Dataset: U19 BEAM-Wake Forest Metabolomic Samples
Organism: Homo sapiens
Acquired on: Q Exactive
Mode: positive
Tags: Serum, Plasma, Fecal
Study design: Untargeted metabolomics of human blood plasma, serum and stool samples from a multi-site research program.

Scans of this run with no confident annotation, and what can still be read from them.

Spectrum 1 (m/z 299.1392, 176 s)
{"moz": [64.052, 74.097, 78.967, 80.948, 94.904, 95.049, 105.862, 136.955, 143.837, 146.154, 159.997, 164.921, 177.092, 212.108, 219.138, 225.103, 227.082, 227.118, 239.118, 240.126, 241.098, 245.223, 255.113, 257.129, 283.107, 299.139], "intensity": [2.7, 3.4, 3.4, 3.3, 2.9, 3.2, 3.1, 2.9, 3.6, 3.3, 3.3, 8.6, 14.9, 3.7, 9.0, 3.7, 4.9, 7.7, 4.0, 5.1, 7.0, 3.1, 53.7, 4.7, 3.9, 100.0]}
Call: Peaks explained: 255.113 C15H15N2O2+, 177.092 C11H13O2+. Likely formula C17H18N2O3 ([M+H]+, ion C17H19N2O3+). Confidence 0.82.
Possible structures for C17H18N2O3 [M+H]+ (probability): COc1c2c(cc3c(C)cc(=O)n(C)c13)c(C)cc(=O)n2C (30%); CC(=O)C1CCc2c3c(n(C)c21)C(=O)C(N1CC1)=C(C)C3=O (3%); COc1cc2c(cc1OC)C(c1ccc(C)[nH]c1=O)=NCC2 (3%); something else (64%)

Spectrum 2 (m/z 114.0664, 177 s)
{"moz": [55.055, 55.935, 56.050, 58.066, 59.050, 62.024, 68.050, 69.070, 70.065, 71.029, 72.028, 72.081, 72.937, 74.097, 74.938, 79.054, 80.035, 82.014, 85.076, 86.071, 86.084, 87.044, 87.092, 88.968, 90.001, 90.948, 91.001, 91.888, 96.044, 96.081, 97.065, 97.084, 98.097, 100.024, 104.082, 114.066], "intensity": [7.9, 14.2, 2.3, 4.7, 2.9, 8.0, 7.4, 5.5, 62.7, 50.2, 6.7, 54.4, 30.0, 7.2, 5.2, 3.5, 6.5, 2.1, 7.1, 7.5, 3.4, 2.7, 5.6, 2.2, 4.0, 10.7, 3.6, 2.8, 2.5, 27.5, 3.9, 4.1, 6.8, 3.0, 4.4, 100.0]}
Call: Fragments: 86.071 C3H8N3+, 59.050 C3H7O+, 58.066 C3H8N+. Likely formula C4H7N3O ([M+H]+, ion C4H8N3O+).

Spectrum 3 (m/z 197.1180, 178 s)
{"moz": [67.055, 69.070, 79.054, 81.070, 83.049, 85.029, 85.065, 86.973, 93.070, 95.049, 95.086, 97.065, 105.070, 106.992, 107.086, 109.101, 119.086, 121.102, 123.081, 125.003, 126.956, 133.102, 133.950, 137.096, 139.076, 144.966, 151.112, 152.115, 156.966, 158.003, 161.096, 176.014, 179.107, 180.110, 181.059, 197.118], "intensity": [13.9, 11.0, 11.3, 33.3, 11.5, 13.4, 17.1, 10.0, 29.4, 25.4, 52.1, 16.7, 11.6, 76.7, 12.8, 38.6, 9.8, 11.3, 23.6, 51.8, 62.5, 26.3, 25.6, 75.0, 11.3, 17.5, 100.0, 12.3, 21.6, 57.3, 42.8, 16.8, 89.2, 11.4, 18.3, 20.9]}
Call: Peaks explained: 179.107 C11H15O2+, 151.112 C10H15O+, 137.096 C9H13O+. Best ion formula, uncertain: C11H17O3+. Confidence 0.87.
Possible structures for C11H16O3 [M+H]+ (probability): Loliolide, CC1(C)CC(O)CC2(C)OC(=O)C=C12 (30%); something else (70%)
